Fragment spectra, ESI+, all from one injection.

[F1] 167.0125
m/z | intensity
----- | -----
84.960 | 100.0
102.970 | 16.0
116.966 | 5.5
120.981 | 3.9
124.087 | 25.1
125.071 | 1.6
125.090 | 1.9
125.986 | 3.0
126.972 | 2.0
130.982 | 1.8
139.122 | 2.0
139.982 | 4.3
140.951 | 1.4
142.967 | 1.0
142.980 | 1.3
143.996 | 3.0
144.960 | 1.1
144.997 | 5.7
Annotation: Reads as inorganic or metal-containing ion. (p = 0.80). RT 206 s.

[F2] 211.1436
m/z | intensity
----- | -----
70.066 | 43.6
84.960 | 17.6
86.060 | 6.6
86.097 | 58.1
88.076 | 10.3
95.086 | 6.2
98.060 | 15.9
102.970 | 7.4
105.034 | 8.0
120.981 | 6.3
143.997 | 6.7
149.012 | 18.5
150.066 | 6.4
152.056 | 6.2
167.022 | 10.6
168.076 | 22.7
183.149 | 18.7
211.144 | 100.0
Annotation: Fragments with one fitting formula: 98.060 C5H8NO+, 95.086 C7H11+, 88.076 C4H10NO+, 86.097 C5H12N+, 86.060 C4H8NO+, 70.066 C4H8N+. RT 207 s.

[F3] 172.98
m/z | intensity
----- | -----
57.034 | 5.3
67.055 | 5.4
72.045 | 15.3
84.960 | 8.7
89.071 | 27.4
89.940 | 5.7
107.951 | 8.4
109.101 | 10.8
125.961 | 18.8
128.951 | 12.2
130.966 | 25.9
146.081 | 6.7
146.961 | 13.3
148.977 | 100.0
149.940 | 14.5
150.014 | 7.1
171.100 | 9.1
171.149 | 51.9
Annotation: Reads as inorganic or metal-containing ion. A better scan would help confirm this. (p = 0.78). RT 207 s.

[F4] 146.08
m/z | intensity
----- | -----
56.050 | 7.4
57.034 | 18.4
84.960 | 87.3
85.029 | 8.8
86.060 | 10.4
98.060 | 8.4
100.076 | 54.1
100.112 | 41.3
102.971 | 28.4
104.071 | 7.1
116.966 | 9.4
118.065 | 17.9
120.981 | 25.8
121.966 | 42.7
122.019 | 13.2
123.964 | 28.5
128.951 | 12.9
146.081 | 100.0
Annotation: Fragments with one fitting formula: 104.071 C4H10NO2+, 100.076 C5H10NO+, 98.060 C5H8NO+, 86.060 C4H8NO+, 85.029 C4H5O2+, 57.034 C3H5O+, 56.050 C3H6N+. RT 208 s.

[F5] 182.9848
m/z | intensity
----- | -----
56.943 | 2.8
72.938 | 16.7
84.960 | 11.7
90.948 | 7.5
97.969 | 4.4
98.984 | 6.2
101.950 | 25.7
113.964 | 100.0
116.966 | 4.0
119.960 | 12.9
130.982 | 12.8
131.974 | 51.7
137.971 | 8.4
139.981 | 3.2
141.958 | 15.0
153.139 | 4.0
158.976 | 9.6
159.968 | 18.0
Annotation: Reads as inorganic or metal-containing ion. (p = 0.80). RT 208 s.

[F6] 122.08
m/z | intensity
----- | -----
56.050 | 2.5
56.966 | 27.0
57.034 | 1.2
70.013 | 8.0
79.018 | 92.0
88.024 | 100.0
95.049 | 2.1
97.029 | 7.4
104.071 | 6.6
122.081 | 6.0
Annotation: Fragments with one fitting formula: 104.071 C4H10NO2+. RT 208 s.

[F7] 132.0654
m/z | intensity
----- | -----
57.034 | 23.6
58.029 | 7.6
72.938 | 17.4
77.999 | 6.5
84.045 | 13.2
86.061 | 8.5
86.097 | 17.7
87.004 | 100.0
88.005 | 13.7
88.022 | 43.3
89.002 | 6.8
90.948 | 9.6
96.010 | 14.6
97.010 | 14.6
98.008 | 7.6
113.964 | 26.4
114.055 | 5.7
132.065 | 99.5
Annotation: Fragments with one fitting formula: 114.055 C5H8NO2+, 86.061 C4H8NO+, 84.045 C4H6NO+, 58.029 C2H4NO+, 57.034 C3H5O+. RT 209 s.

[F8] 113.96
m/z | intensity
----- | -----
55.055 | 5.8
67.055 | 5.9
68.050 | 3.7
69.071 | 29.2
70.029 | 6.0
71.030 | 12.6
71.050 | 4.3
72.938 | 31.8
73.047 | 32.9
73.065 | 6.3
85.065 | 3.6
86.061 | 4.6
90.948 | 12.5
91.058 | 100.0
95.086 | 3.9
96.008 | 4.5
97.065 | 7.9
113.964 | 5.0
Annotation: No confident match or formula. RT 209 s.

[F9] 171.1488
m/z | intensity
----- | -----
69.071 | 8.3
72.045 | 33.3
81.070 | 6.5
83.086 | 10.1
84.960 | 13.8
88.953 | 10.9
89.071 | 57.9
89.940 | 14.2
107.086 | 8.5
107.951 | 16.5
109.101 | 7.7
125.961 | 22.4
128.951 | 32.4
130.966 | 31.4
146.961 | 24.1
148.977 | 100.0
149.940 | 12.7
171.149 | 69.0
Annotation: Fragments with one fitting formula: 109.101 C8H13+, 89.071 C3H9N2O+, 83.086 C6H11+, 81.070 C6H9+, 72.045 C3H6NO+, 69.071 C5H9+. RT 209 s.

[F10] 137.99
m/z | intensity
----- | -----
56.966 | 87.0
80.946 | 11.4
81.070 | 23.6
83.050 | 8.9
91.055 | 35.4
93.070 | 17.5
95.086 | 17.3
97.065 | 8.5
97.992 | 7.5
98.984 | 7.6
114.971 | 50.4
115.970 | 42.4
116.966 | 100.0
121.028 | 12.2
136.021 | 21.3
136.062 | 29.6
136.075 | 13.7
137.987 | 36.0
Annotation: No annotation. RT 211 s.

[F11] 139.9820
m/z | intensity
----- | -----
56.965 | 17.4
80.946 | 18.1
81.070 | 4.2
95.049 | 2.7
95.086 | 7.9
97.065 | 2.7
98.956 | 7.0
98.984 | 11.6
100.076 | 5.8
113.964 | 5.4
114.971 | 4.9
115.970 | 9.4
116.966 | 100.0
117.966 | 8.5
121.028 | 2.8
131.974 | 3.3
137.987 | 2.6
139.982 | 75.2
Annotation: No annotation. RT 212 s.

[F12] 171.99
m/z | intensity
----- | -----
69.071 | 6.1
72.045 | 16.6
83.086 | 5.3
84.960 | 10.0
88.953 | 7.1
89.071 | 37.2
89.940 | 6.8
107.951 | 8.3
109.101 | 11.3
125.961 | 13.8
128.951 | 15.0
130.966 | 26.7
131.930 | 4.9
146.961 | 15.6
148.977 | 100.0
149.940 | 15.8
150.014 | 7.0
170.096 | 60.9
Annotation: Likely iron adduct ion: FeC2H9N2O2Na+. (p = 0.89). RT 212 s.

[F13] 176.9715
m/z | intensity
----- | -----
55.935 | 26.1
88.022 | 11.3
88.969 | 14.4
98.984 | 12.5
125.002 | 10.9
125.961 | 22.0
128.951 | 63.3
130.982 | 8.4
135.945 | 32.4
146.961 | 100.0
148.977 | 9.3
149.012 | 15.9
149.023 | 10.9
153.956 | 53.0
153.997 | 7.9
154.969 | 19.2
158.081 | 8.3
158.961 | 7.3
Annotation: Reads as inorganic or metal-containing ion. (p = 0.80). RT 212 s.

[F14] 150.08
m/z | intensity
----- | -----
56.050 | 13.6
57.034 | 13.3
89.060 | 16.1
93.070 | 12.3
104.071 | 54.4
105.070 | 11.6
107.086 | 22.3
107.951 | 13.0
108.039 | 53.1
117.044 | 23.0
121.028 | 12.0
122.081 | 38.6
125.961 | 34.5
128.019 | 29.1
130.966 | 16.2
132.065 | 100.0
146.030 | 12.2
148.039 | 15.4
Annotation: Fragments with one fitting formula: 105.070 C8H9+, 93.070 C7H9+, 56.050 C3H6N+. RT 212 s.

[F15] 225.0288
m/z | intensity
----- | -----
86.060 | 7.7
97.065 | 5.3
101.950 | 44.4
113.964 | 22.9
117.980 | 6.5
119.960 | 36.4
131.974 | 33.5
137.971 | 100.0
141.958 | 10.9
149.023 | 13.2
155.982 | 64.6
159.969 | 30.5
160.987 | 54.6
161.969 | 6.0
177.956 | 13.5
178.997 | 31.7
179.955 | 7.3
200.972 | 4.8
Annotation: Reads as inorganic or metal-containing ion. (p = 0.80). RT 213 s.

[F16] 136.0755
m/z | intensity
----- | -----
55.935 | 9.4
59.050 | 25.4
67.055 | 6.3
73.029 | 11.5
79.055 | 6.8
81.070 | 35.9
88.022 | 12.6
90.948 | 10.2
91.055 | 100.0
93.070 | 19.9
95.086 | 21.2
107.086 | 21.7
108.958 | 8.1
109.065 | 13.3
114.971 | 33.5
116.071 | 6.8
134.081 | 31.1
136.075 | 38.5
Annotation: Fragments with one fitting formula: 116.071 C5H10NO2+, 109.065 C7H9O+, 93.070 C7H9+, 91.055 C7H7+, 81.070 C6H9+, 79.055 C6H7+, 67.055 C5H7+, 59.050 C3H7O+. RT 213 s.

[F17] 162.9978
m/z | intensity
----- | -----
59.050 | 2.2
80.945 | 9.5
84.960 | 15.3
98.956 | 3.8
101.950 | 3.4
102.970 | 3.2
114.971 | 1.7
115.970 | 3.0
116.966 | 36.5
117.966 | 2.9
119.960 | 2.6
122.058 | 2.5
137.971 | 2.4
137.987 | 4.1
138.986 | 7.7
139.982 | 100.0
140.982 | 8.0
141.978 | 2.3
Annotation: Reads as inorganic or metal-containing ion. (p = 0.80). RT 214 s.

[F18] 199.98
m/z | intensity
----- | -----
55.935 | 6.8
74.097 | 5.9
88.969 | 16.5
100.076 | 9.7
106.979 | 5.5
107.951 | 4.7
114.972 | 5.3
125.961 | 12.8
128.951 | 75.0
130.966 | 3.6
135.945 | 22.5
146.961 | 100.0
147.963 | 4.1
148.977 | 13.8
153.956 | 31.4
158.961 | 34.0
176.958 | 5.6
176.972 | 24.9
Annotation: Reads as inorganic or metal-containing ion. (p = 0.80). RT 215 s.

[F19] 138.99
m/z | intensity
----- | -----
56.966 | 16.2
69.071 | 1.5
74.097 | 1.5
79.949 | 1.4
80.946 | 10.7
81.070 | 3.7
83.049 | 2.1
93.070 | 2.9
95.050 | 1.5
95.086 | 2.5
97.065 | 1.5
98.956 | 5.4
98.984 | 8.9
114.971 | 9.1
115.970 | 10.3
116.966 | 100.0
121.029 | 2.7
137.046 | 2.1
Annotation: Reads as inorganic or metal-containing ion. (p = 0.80). RT 215 s.

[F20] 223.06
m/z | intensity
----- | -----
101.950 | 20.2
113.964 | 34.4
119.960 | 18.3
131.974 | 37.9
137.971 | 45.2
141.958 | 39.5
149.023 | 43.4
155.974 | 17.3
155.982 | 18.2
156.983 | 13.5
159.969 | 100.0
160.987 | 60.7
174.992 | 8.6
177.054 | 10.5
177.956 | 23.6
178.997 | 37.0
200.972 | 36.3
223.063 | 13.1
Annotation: Reads as metal adduct ion. (p = 0.53). RT 215 s.

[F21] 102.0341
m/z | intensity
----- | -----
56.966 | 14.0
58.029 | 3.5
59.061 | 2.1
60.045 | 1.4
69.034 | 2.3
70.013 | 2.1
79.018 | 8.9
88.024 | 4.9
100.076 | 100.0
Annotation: Unassigned. RT 216 s.

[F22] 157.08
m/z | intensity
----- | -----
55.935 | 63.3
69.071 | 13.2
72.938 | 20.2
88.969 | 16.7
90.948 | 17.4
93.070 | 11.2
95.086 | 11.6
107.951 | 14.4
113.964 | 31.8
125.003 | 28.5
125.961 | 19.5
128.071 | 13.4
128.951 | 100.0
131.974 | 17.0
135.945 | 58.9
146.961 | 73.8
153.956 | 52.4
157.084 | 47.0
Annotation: Fragments with one fitting formula: 95.086 C7H11+, 93.070 C7H9+, 69.071 C5H9+. RT 216 s.

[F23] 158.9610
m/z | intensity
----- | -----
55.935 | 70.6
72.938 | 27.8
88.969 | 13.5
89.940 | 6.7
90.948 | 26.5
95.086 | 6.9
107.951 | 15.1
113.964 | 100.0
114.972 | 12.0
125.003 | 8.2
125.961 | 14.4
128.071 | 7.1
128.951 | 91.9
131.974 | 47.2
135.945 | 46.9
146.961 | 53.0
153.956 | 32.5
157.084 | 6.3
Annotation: Reads as inorganic or metal-containing ion. (p = 0.80). RT 218 s.

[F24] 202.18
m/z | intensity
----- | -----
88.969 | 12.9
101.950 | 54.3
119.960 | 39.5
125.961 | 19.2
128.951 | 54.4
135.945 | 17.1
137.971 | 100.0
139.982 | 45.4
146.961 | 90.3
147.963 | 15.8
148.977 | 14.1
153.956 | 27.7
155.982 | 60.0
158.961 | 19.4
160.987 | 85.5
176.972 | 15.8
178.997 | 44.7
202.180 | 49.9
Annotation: No confident match or formula. RT 220 s.

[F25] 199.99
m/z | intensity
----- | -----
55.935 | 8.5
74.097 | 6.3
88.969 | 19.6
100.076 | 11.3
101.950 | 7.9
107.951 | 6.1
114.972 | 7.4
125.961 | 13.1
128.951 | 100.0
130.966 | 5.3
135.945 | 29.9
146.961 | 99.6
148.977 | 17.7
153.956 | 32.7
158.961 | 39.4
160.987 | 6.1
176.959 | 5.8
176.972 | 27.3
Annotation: Reads as inorganic or metal-containing ion. (p = 0.80). RT 220 s.

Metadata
Organism: Nostoc punctiforme
MS platform: Q Exactive
Preparation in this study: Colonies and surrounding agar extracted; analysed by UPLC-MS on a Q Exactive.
Medium: BG110 agar (no nitrogen)
Extract: colony and surrounding agar
Strain: ATCC 29133 (PCC 73102)
Genotype: wild type
Title: Nostoc punctiforme ATCC 29133
MassIVE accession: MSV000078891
